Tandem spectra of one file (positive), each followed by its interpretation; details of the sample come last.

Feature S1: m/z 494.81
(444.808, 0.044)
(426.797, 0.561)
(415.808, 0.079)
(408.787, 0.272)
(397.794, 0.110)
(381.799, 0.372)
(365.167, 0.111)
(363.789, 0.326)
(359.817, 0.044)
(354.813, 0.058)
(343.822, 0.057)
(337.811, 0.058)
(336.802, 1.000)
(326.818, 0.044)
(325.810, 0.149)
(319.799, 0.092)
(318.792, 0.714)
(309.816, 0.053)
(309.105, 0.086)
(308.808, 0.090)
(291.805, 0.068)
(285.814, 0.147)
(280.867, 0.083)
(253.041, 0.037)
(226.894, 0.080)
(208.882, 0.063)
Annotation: Likely inorganic or metal-containing ion. RT 10.0 min.

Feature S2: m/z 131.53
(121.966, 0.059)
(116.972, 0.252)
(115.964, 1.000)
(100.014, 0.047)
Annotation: Likely inorganic or metal-containing ion. RT 10.0 min.

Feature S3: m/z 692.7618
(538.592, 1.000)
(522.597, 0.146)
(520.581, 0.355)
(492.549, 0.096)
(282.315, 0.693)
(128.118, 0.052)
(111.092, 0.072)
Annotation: Likely inorganic or metal-containing ion. RT 10.0 min.

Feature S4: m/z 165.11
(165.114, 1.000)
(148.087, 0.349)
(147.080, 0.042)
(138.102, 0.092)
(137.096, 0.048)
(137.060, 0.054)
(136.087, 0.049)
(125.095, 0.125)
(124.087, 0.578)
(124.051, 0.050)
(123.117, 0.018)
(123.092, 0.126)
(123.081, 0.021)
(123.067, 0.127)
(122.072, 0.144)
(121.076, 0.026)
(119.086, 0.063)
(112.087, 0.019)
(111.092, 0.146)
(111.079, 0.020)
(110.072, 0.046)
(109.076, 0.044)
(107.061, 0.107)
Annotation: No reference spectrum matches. No formula scored well. By mass alone: 111.092 C6H11N2+. RT 10.0 min.

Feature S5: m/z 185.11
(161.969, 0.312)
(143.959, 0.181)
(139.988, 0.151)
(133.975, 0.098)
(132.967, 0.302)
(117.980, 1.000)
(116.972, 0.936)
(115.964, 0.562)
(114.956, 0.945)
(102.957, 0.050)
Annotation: Likely inorganic or metal-containing ion. RT 10.0 min.

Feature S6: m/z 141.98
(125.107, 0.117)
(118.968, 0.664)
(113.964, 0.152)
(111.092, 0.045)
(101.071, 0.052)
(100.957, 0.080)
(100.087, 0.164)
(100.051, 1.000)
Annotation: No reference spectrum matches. No formula scored well. RT 10.1 min.

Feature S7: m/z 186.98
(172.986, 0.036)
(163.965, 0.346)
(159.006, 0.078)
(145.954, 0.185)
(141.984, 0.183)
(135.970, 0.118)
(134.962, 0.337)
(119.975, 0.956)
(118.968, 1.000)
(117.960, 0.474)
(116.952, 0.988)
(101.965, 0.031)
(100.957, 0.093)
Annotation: Likely inorganic or metal-containing ion. RT 10.1 min.

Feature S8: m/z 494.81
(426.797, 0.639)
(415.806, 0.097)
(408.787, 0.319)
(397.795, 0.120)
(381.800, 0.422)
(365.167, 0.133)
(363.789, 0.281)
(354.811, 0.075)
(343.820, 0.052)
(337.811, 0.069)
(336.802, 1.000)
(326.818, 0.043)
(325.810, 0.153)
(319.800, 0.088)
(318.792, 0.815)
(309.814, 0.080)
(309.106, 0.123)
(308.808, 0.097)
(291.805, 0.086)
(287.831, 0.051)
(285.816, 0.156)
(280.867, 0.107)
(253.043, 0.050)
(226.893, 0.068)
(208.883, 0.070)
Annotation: Likely inorganic or metal-containing ion. RT 10.1 min.

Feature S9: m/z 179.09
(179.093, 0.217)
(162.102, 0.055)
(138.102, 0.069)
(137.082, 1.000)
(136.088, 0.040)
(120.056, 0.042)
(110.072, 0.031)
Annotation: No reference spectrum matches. No formula scored well. RT 10.1 min.

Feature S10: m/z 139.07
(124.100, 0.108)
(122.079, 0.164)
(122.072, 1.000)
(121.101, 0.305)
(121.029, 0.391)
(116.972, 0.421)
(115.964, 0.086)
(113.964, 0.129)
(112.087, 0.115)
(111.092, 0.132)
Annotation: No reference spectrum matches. No formula scored well. RT 10.1 min.

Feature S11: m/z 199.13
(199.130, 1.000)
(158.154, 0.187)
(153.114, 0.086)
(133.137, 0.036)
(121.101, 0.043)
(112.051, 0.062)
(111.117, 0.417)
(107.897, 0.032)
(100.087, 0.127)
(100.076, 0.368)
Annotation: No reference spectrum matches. No formula scored well. RT 10.1 min.

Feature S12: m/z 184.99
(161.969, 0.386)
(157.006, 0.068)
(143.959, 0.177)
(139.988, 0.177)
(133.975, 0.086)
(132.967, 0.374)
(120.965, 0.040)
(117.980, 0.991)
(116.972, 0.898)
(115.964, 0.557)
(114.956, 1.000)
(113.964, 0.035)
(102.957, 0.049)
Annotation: Likely inorganic or metal-containing ion. RT 10.1 min.

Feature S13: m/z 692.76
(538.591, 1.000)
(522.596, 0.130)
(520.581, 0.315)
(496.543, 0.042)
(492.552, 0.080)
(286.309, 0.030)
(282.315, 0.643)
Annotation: Likely inorganic or metal-containing ion. RT 10.1 min.

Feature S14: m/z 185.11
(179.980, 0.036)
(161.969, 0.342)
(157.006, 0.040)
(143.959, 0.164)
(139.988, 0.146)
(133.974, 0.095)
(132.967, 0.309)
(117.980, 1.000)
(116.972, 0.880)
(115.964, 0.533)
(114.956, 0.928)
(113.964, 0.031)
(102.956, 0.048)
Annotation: Likely inorganic or metal-containing ion. RT 10.2 min.

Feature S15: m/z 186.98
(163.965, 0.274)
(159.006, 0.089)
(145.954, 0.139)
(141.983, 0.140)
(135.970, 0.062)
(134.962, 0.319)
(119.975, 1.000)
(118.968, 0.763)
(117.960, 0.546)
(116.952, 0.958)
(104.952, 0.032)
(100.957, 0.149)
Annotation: Likely inorganic or metal-containing ion. RT 10.2 min.

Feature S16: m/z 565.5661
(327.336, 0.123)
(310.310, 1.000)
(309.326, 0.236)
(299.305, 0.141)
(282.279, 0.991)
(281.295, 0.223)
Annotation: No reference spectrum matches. No formula scored well. RT 10.2 min.

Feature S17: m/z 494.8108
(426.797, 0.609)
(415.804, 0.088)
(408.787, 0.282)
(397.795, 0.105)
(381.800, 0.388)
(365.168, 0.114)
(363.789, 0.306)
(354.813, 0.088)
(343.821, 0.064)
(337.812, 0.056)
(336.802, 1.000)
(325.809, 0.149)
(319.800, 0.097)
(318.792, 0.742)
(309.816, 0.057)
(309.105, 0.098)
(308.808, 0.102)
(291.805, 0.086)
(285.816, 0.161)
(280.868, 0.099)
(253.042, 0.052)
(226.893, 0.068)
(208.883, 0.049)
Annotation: Likely inorganic or metal-containing ion. RT 10.2 min.

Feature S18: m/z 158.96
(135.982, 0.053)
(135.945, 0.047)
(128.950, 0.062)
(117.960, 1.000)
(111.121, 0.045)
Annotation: Likely inorganic or metal-containing ion. This scan alone may not settle the call. RT 10.2 min.

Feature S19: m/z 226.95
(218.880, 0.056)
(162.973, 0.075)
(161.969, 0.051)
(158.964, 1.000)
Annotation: Likely inorganic or metal-containing ion. RT 10.2 min.

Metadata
Instrument: qExactive
Study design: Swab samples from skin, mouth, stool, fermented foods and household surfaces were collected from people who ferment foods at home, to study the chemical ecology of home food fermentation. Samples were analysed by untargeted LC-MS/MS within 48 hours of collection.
Sample: run type: blank; method: C18 reversed phase, positive mode, QExactive, data-dependent MS/MS
Study: Fermentation Festival Samples GNPS
Tags: Fermentation
